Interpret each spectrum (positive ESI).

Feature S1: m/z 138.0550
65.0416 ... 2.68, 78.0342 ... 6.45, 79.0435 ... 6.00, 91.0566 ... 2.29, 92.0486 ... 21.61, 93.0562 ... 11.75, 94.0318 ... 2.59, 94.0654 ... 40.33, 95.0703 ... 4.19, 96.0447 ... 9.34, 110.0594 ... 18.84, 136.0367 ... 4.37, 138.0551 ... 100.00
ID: Composition C7H8NO2+; not identified further. Class: Pyridines and derivatives. A better scan would help confirm this. Elutes at 16 s.

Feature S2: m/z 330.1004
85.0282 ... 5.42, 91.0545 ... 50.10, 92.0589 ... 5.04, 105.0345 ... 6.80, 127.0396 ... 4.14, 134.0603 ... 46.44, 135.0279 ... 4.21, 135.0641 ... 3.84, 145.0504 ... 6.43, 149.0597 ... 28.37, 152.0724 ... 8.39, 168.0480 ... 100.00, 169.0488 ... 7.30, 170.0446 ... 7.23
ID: [M+H]+ of C14H19NO6S; best candidate, uncertain: Desulfobenzylglucosinolate, OCC1OC(SC(Cc2ccccc2)=NO)C(O)C(O)C1O. Class: Organooxygen compounds. Elutes at 45 s.
Ranked candidates for C14H19NO6S [M+H]+: 0.54 Desulfobenzylglucosinolate, OCC1OC(SC(Cc2ccccc2)=NO)C(O)C(O)C1O; 0.46 not listed

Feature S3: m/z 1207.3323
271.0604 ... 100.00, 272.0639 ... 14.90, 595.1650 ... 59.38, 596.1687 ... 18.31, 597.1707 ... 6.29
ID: Best ion formula, uncertain: C54H63O31+. This ion alone may not settle the call. Elutes at 191 s.

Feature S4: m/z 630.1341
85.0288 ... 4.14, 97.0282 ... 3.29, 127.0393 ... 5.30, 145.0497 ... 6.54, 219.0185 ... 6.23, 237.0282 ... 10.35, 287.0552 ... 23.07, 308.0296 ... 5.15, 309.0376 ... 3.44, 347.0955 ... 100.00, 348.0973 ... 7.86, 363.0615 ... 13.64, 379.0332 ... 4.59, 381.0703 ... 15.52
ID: Fragments with one fitting formula: 145.0497 C6H9O4+, 127.0393 C6H7O3+. Elutes at 223 s.

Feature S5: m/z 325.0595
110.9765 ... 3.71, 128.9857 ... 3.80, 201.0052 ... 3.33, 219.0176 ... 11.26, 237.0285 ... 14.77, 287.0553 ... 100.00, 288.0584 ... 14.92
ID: Reads as metal adduct ion. Elutes at 224 s.

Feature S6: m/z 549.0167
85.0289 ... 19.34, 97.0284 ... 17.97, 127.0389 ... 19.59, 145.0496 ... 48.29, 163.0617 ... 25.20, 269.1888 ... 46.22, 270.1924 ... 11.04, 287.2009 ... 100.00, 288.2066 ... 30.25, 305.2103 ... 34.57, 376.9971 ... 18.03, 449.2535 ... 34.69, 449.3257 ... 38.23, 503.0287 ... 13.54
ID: Fragments with one fitting formula: 127.0389 C6H7O3+, 97.0284 C5H5O2+, 85.0289 C4H5O2+. Elutes at 241 s.

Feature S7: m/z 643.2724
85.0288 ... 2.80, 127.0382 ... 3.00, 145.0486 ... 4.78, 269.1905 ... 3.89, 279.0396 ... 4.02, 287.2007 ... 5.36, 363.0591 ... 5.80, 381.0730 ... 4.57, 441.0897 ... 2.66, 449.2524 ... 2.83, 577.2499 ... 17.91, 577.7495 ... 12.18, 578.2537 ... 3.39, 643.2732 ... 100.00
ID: Fragments with one fitting formula: 85.0288 C4H5O2+. Elutes at 243 s.

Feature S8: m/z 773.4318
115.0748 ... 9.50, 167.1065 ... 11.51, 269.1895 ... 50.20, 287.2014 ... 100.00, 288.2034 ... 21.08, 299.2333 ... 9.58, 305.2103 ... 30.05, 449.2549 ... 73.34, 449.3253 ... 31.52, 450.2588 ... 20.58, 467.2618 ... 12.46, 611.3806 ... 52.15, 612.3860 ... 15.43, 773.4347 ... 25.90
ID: Best ion formula, uncertain: C39H65O15+. Class: Steroids and steroid derivatives. Elutes at 243 s.

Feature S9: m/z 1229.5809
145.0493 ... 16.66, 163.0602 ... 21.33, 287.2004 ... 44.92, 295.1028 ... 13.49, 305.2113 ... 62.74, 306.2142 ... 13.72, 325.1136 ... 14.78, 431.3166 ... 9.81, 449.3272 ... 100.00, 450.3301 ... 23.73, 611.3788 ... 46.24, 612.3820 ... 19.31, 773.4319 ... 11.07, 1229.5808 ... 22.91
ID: [M+H]+ of C56H92O29; a weak lead is CC1CCC2(OC1)OC1C(O)C3C4CCC5CC(OC6OC(CO)C(OC7OC(CO)C(O)C(OC8OCC(O)C(O)C8O)C7OC7OC(CO)C(O)C(O)C7OC7OC(CO)C(O)C(O)C7O)C(O)C6O)C(O)CC5(C)C4CCC3(C)C1C2C or something close to it. Class: Steroids and steroid derivatives. Elutes at 243 s.
Ranked candidates for C56H92O29 [M+H]+: 0.04 Digitonin, CC1CCC2(OC1)OC1C(O)C3C4CCC5CC(OC6OC(CO)C(OC7OC(CO)C(O)C(OC8OCC(O)C(O)C8O)C7OC7OC(CO)C(O)C(OC8OC(CO)C(O)C(O)C8O)C7O)C(O)C6O)C(O)CC5(C)C4CCC3(C)C1C2C; 0.04 CC1CCC2(OC1)OC1C(O)C3C4CCC5CC(OC6OC(COC7OC(CO)C(OC8OC(CO)C(OC9OC(CO)C(OC%10OC(CO)C(O)C(O)C%10O)C(O)C9O)C(O)C8O)C(O)C7O)C(O)C6O)C(O)CC5(C)C4CCC3(C)C1C2C; 0.03 CC1CCC2(OC1)OC1C(O)C3C4CCC5CC(OC6OC(CO)C(OC7OC(CO)C(O)C(OC8OCC(O)C(O)C8O)C7OC7OC(CO)C(O)C(O)C7OC7OC(CO)C(O)C(O)C7O)C(O)C6O)C(O)CC5(C)C4CCC3(C)C1C2C; 0.03 CC1CCC2(OC1)OC1C(O)C3C4CCC5CC(OC6OC(CO)C(OC7OC(CO)C(O)C(OC8OCC(O)C(O)C8O)C7O)C(O)C6OC6OC(CO)C(O)C(OC7OC(CO)C(O)C(O)C7O)C6O)C(O)CC5(C)C4CCC3(C)C1C2C; 0.86 not listed

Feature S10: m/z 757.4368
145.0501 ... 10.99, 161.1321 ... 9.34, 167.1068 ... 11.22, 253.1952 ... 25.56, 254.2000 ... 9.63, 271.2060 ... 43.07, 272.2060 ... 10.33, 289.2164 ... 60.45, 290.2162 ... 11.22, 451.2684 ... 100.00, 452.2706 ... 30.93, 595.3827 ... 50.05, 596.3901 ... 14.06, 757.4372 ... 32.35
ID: [M+H]+ of C39H64O14; a weak lead is CC1CCC2(OC1)OC1CC3C4CC(OC5OC(CO)C(OC6OC(CO)C(O)C(O)C6O)C(O)C5O)C5CC(O)CCC5(C)C4CCC3(C)C1C2C or something close to it. Class: Steroids and steroid derivatives. Elutes at 254 s.

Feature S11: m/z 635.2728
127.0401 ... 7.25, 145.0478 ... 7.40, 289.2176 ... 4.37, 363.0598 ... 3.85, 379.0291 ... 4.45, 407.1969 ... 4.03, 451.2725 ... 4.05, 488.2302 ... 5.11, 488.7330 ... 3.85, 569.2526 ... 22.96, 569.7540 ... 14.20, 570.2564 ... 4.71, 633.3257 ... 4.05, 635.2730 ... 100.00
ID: Composition C33H39N4O9+; not identified further. A better scan would help confirm this. Elutes at 254 s.

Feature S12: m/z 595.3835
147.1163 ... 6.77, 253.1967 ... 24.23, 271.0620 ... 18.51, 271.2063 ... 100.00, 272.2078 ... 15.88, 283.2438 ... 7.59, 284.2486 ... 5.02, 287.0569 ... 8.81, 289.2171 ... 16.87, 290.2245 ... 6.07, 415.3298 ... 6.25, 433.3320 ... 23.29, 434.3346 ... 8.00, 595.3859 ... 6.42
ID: Likely formula C33H54O9 ([M+H]+, ion C33H55O9+). Class: Steroids and steroid derivatives. Elutes at 265 s.

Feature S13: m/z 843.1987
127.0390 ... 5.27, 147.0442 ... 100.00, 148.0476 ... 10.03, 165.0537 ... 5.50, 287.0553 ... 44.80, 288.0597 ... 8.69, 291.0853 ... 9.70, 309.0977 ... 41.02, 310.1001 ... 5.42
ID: [M+H]+ of C39H38O21; a weak lead is O=C(O)CC(=O)OCC1OC(Oc2c(-c3ccc(O)cc3)oc3cc(O)cc(O)c3c2=O)C(OC2OC(CO)C(O)C(O)C2OC(=O)C=Cc2ccc(O)cc2)C(O)C1O or something close to it. Class: Flavonoids. Elutes at 276 s.
Ranked candidates for C39H38O21 [M+H]+: 0.07 O=C(O)CC(=O)OCC1OC(Oc2cc(=O)cc3oc(-c4ccc(O)c(O)c4)c(OC4OC(COC(=O)C=Cc5ccc(O)cc5)C(O)C(O)C4O)cc2-3)C(O)C(O)C1O; 0.04 O=C(O)CC(=O)OCC1OC(Oc2c(-c3ccc(O)cc3)oc3cc(O)cc(O)c3c2=O)C(OC2OC(CO)C(O)C(O)C2OC(=O)C=Cc2ccc(O)cc2)C(O)C1O; 0.89 not listed

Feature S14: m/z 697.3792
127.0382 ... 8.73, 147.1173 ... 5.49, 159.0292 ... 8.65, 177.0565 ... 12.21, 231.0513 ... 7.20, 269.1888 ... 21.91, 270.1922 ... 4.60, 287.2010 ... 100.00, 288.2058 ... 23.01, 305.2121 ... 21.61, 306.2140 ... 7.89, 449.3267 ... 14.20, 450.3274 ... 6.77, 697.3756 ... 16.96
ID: Best ion formula, uncertain: C36H57O13+. Elutes at 278 s.

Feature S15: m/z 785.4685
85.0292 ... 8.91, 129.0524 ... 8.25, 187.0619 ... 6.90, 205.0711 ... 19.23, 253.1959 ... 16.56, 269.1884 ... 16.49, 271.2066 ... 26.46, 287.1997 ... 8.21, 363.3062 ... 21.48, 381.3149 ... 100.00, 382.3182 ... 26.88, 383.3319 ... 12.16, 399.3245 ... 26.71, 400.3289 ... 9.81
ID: Likely formula C41H68O14 ([M+H]+, ion C41H69O14+). Class: Steroids and steroid derivatives. Elutes at 294 s.

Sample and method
Source given for the study: food metagenome
Instrument: maXis
Material: nasturtium
Method: dilution 1x
Data set: GFOP - subsets - Qemistree
Repository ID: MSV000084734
